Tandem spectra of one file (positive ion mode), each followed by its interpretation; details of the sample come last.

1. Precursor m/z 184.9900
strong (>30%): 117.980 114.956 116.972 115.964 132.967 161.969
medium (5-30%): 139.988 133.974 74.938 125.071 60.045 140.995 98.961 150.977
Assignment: Likely inorganic or metal-containing ion. (p = 0.80). RT 364 s.

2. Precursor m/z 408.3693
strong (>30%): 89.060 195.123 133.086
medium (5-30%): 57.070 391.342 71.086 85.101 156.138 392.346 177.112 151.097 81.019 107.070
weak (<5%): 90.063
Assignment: Tentatively 2-[2-[2-(2-tetradecoxyethoxy)ethoxy]ethoxy]ethanol, CCCCCCCCCCCCCCOCCOCCOCCOCCO or a related isomer (C22H46O5, [M+NH4]+). (p = 0.69). RT 343 s.
Ranked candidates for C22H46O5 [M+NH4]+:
2-[2-[2-(2-tetradecoxyethoxy)ethoxy]ethoxy]ethanol, CCCCCCCCCCCCCCOCCOCCOCCOCCO: 0.69
not listed: 0.31
Peak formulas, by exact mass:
391.342 C22H47O5+ (loss of NH3)
195.123 C8H19O5+
156.138 C9H18NO+
151.097 C6H15O4+
107.070 C4H11O3+
85.101 C6H13+
81.019 CH5O4+
71.086 C5H11+
57.070 C4H9+

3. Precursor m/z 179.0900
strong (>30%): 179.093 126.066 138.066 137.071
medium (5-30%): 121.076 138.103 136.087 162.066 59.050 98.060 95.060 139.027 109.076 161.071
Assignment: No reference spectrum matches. Formula: undetermined. Low-mass fragments fit 109.076 C6H9N2+, 95.060 C5H7N2+, 59.050 C3H7O+. RT 356 s.

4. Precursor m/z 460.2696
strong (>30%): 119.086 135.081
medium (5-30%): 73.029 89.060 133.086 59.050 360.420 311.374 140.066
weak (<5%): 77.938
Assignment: Best ion formula, uncertain: C27H34N5O2+. This scan alone may not settle the call. (p = 0.73). RT 352 s.
Peak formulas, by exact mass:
135.081 C9H11O+
119.086 C9H11+
73.029 C3H5O2+
59.050 C3H7O+

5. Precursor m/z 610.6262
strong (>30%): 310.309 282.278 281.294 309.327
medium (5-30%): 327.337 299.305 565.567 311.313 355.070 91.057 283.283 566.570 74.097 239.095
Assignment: Best ion formula, uncertain: C38H80N3O2+. This ion alone may not settle the call. (p = 0.58). RT 367 s.
Peak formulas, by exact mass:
565.567 C36H73N2O2+ (loss of C2H7N)
327.337 C20H43N2O+
310.309 C20H40NO+
309.327 C20H41N2+
299.305 C18H39N2O+
282.278 C18H36NO+
281.294 C18H37N2+
74.097 C4H12N+

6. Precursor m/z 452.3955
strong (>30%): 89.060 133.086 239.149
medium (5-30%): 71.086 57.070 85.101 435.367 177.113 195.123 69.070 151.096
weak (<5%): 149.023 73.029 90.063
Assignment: Tentatively CCCCCCCCCCCCCCOCCOCCOCCOCCOCCO or a related isomer (C24H50O6, [M+NH4]+). (p = 0.55). RT 343 s.
Ranked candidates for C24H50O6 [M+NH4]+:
CCCCCCCCCCCCCCOCCOCCOCCOCCOCCO: 0.55
not listed: 0.45
Peak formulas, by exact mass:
435.367 C24H51O6+ (loss of NH3)
239.149 C10H23O6+
195.123 C8H19O5+
151.096 C6H15O4+
85.101 C6H13+
73.029 C3H5O2+
71.086 C5H11+
69.070 C5H9+
57.070 C4H9+

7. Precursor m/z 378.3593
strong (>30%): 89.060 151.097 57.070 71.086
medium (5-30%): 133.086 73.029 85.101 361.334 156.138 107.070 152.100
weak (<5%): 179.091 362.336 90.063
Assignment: [M+NH4]+ of C21H44O4; probably 2-[2-(2-pentadecoxyethoxy)ethoxy]ethanol, CCCCCCCCCCCCCCCOCCOCCOCCO or a near isomer. Likely class: Organooxygen compounds. (p = 0.70). RT 349 s.
Ranked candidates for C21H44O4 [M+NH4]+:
2-[2-(2-pentadecoxyethoxy)ethoxy]ethanol, CCCCCCCCCCCCCCCOCCOCCOCCO: 0.70
not listed: 0.30
Peak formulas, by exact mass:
361.334 C21H45O4+ (loss of NH3)
156.138 C9H18NO+
151.097 C6H15O4+
107.070 C4H11O3+
85.101 C6H13+
73.029 C3H5O2+
71.086 C5H11+
57.070 C4H9+

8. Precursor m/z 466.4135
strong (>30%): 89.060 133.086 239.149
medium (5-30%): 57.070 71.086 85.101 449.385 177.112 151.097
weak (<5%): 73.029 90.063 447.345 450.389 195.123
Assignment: Tentatively CCCCCCCCCCCCCCCOCCOCCOCCOCCOCCO or a related isomer (C25H52O6, [M+NH4]+). (p = 0.57). RT 348 s.
Ranked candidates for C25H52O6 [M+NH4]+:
CCCCCCCCCCCCCCCOCCOCCOCCOCCOCCO: 0.57
not listed: 0.43
Peak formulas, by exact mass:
449.385 C25H53O6+ (loss of NH3)
239.149 C10H23O6+
151.097 C6H15O4+
85.101 C6H13+
73.029 C3H5O2+
71.086 C5H11+
57.070 C4H9+

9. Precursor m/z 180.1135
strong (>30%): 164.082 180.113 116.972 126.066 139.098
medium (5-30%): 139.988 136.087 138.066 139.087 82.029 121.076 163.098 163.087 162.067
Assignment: Best ion formula, uncertain: C9H14N3O+. (p = 0.81). RT 353 s.
Peak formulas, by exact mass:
180.113 precursor
164.082 C8H10N3O+ (loss of CH4)
163.087 C9H11N2O+ (loss of NH3)
139.087 C7H11N2O+ (loss of C2H3N)
138.066 C6H8N3O+ (loss of C3H6)
136.087 C7H10N3+ (loss of C2H4O)
126.066 C5H8N3O+ (loss of C4H6)
121.076 C7H9N2+ (loss of C2H5NO)
82.029 C4H4NO+ (loss of C5H10N2)

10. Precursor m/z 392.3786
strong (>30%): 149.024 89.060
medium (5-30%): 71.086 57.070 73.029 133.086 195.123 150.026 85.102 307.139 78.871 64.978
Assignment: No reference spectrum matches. Formula: undetermined. Low-mass fragments fit 89.060 C4H9O2+, 85.102 C6H13+, 73.029 C3H5O2+, 71.086 C5H11+, 57.070 C4H9+. Possible markers: 89.060 (polyethylene glycol unit). RT 344 s.

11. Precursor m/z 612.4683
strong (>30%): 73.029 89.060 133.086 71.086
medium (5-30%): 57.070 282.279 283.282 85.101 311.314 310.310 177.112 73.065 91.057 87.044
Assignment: C31H66NO10+; most likely C31H62O10 as [M+NH4]+. No structure assigned. This scan alone may not settle the call. (p = 0.91). RT 346 s.
Peak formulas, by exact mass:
310.310 C20H40NO+
282.279 C18H36NO+
177.112 C8H17O4+
133.086 C6H13O3+
89.060 C4H9O2+
87.044 C4H7O2+
85.101 C6H13+
73.065 C4H9O+
73.029 C3H5O2+
71.086 C5H11+
57.070 C4H9+

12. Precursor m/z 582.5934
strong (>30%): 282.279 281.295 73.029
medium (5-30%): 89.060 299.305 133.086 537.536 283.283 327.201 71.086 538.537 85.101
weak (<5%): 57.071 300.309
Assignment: Best ion formula, uncertain: C36H76N3O2+. (p = 0.58). RT 350 s.
Ranked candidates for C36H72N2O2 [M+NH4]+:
N-[2-(hexadecanoylamino)ethyl]octadecanamide, CCCCCCCCCCCCCCCCCC(=O)NCCNC(=O)CCCCCCCCCCCCCCC: 0.16
not listed: 0.84
Peak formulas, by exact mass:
537.536 C34H69N2O2+ (loss of C2H7N)
299.305 C18H39N2O+
282.279 C18H36NO+
281.295 C18H37N2+
85.101 C6H13+
73.029 C3H5O2+
71.086 C5H11+
57.071 C4H9+

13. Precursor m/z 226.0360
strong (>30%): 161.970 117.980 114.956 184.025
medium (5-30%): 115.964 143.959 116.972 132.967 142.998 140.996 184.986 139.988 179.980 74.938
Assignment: Likely inorganic or metal-containing ion. (p = 0.80). RT 360 s.

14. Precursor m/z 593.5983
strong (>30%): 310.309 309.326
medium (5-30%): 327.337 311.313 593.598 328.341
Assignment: [M+H]+ of C38H76N2O2; probably CCCCCCCCCCCCCCCCCC(=O)NCCNC(=O)CCCCCCCCCCCCCCCCC or a near isomer. (p = 0.75). RT 356 s.
Ranked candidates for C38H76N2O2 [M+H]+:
CCCCCCCCCCCCCCCCCC(=O)NCCNC(=O)CCCCCCCCCCCCCCCCC: 0.75
not listed: 0.25
Peak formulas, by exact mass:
593.598 precursor
327.337 C20H43N2O+
310.309 C20H40NO+
309.326 C20H41N2+

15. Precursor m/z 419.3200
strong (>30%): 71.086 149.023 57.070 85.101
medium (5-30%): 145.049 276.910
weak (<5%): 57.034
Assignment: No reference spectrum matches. Candidate ion formulas, none certain: C23H47O4S+ 0.42. Low-mass fragments fit 85.101 C6H13+, 71.086 C5H11+, 57.070 C4H9+. RT 363 s.

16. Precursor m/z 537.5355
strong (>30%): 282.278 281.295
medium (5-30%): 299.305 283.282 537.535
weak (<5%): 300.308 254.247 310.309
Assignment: Tentatively N-[2-(hexadecanoylamino)ethyl]hexadecanamide, CCCCCCCCCCCCCCCC(=O)NCCNC(=O)CCCCCCCCCCCCCCC or a related isomer (C34H68N2O2, [M+H]+). (p = 0.68). RT 368 s.
Ranked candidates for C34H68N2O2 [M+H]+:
N-[2-(hexadecanoylamino)ethyl]hexadecanamide, CCCCCCCCCCCCCCCC(=O)NCCNC(=O)CCCCCCCCCCCCCCC: 0.68
not listed: 0.32
Peak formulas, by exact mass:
537.535 precursor
299.305 C18H39N2O+
282.278 C18H36NO+
281.295 C18H37N2+

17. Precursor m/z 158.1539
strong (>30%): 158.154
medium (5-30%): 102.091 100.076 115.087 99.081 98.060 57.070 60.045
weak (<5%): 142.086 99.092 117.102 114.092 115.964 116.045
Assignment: C9H20NO+; most likely C9H19NO as [M+H]+. No structure assigned. (p = 0.89). RT 365 s.
Ranked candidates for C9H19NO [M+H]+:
N,N-dibutylformamide, CCCCN(C=O)CCCC: 0.08
N-heptylacetamide, CCCCCCCNC(C)=O: 0.05
3-methyl-N-propylpentanamide, CCCNC(=O)CC(C)CC: 0.05
not listed: 0.82
Peak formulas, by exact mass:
158.154 precursor
114.092 C6H12NO+ (loss of C3H8)
102.091 C5H12NO+ (loss of C4H8)
100.076 C5H10NO+ (loss of C4H10)
99.081 C6H11O+ (loss of C3H9N)
60.045 C2H6NO+ (loss of C7H14)
57.070 C4H9+

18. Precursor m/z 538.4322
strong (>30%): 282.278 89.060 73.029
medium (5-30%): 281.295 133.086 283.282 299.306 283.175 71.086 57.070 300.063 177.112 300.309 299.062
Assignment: Best ion formula, uncertain: C28H60NO8+. (p = 0.82). RT 352 s.
Peak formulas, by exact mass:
283.175 C12H27O7+
282.278 C18H36NO+
73.029 C3H5O2+
71.086 C5H11+
57.070 C4H9+

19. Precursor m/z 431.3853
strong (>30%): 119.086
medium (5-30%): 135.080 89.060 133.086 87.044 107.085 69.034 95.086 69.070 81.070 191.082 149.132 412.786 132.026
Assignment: C29H51O2+; most likely C29H50O2 as [M+H]+. No structure assigned. This scan alone may not settle the call. (p = 0.76). RT 345 s.
Ranked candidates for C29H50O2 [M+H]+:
alpha-Tocopherol, Cc1c(C)c2c(c(C)c1O)CCC(C)(CCCC(C)CCCC(C)CCCC(C)C)O2: 0.30
CC(C)CCCC(C)C1CCC2(C)C3CCC4C(C)OC(=O)CCC4(C)C3CCC12C: 0.11
CC(C)CCCC(C)C1CCC2C3=CCC4C(C)(CO)C(O)CCC4(C)C3CCC21C: 0.05
5alpha-Cholestan-3beta-ol, acetate, CC(=O)OC1CCC2(C)C(CCC3C2CCC2(C)C(C(C)CCCC(C)C)CCC32)C1: 0.04
not listed: 0.50
Peak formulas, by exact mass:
149.132 C11H17+
135.080 C9H11O+
119.086 C9H11+
107.085 C8H11+
95.086 C7H11+
87.044 C4H7O2+
81.070 C6H9+
69.070 C5H9+
69.034 C4H5O+

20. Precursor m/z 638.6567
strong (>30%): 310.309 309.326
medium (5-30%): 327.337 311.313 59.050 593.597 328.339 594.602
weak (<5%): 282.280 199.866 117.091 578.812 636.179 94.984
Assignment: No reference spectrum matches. Candidate ion formulas, none certain: C40H84N3O2+ 0.12. Precursor loses C2H7N to 593.597. Low-mass fragments fit 59.050 C3H7O+. RT 350 s.

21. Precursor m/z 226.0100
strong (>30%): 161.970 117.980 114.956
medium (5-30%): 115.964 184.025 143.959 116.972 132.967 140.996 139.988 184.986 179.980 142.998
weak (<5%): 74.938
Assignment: Likely inorganic or metal-containing ion. (p = 0.80). RT 363 s.

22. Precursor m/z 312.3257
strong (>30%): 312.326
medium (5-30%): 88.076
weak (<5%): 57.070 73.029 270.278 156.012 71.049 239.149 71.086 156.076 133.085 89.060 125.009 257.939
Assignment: Best ion formula, uncertain: C20H42NO+. This scan alone may not settle the call. (p = 0.89). RT 355 s.
Ranked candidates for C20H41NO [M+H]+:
4-hexadecylmorpholine, CCCCCCCCCCCCCCCCN1CCOCC1: 0.10
Icosanamide, CCCCCCCCCCCCCCCCCCCC(N)=O: 0.03
not listed: 0.87
Peak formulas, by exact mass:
312.326 precursor
270.278 C17H36NO+ (loss of C3H6)
88.076 C4H10NO+
71.086 C5H11+
71.049 C4H7O+
57.070 C4H9+

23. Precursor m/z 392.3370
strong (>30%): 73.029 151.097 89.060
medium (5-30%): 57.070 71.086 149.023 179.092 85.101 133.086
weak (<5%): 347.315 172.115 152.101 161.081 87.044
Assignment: C21H46NO5+; most likely C21H42O5 as [M+NH4]+. No structure assigned. (p = 0.74). RT 350 s.
Ranked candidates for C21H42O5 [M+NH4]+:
CCCCCCCCCCCCCCOCCOCCOCCOC=O (in silico): 0.17
not listed: 0.83
Peak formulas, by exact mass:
179.092 C7H15O5+
151.097 C6H15O4+
85.101 C6H13+
73.029 C3H5O2+
71.086 C5H11+
57.070 C4H9+

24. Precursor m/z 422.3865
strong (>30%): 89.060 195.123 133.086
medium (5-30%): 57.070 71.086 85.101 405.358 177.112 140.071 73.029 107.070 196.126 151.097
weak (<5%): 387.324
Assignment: C23H52NO5+; most likely C23H48O5 as [M+NH4]+. No structure assigned. This scan alone may not settle the call. (p = 0.71). RT 349 s.
Ranked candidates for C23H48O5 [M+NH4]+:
2-[2-[2-(2-pentadecoxyethoxy)ethoxy]ethoxy]ethanol, CCCCCCCCCCCCCCCOCCOCCOCCOCCO: 0.30
not listed: 0.70
Peak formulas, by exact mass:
405.358 C23H49O5+ (loss of NH3)
195.123 C8H19O5+
151.097 C6H15O4+
107.070 C4H11O3+
85.101 C6H13+
73.029 C3H5O2+
71.086 C5H11+
57.070 C4H9+

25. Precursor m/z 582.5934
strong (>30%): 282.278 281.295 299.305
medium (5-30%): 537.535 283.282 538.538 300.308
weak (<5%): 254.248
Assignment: [M+NH4]+ of C36H72N2O2; probably N-[2-(hexadecanoylamino)ethyl]octadecanamide, CCCCCCCCCCCCCCCCCC(=O)NCCNC(=O)CCCCCCCCCCCCCCC or a near isomer. (p = 0.72). RT 371 s.
Ranked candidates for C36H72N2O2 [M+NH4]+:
N-[2-(hexadecanoylamino)ethyl]octadecanamide, CCCCCCCCCCCCCCCCCC(=O)NCCNC(=O)CCCCCCCCCCCCCCC: 0.72
not listed: 0.28
Peak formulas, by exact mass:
537.535 C34H69N2O2+ (loss of C2H7N)
299.305 C18H39N2O+
282.278 C18H36NO+
281.295 C18H37N2+

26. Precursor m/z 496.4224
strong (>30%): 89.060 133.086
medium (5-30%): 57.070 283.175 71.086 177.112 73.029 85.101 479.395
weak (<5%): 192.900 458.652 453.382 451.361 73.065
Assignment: Tentatively 3,6,9,12,15,18-Hexaoxadotriacontan-1-ol, CCCCCCCCCCCCCCOCCOCCOCCOCCOCCOCCO or a related isomer (C26H54O7, [M+NH4]+). (p = 0.58). RT 343 s.
Ranked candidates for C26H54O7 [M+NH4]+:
3,6,9,12,15,18-Hexaoxadotriacontan-1-ol, CCCCCCCCCCCCCCOCCOCCOCCOCCOCCOCCO: 0.58
not listed: 0.42
Peak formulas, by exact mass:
479.395 C26H55O7+ (loss of NH3)
451.361 C24H51O7+ (loss of C2H7N)
283.175 C12H27O7+
85.101 C6H13+
73.029 C3H5O2+
71.086 C5H11+
57.070 C4H9+

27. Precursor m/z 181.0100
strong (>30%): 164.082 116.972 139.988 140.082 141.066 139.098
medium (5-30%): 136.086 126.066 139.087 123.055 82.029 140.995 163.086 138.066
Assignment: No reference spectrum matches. Formula: undetermined. RT 360 s.

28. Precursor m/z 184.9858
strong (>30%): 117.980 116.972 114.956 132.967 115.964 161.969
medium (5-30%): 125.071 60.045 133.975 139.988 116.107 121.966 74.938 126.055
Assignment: Likely inorganic or metal-containing ion. (p = 0.80). RT 353 s.

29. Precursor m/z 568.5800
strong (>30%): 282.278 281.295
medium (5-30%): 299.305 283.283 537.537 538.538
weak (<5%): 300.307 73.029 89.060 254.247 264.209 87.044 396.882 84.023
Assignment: Tentatively N-[2-(hexadecanoylamino)ethyl]heptadecanamide, CCCCCCCCCCCCCCCCC(=O)NCCNC(=O)CCCCCCCCCCCCCCC or a related isomer (C35H70N2O2, [M+NH4]+). (p = 0.60). RT 366 s.
Ranked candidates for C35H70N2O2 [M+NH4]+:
N-[2-(hexadecanoylamino)ethyl]heptadecanamide, CCCCCCCCCCCCCCCCC(=O)NCCNC(=O)CCCCCCCCCCCCCCC: 0.60
not listed: 0.40
Peak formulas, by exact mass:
537.537 C34H69N2O2+ (loss of CH5N)
299.305 C18H39N2O+
282.278 C18H36NO+
281.295 C18H37N2+

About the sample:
MS platform: Q Exactive
Run type: medium control
Material: water
Title: ONR RatStudy
Tags: Sleep Deprivation
MassIVE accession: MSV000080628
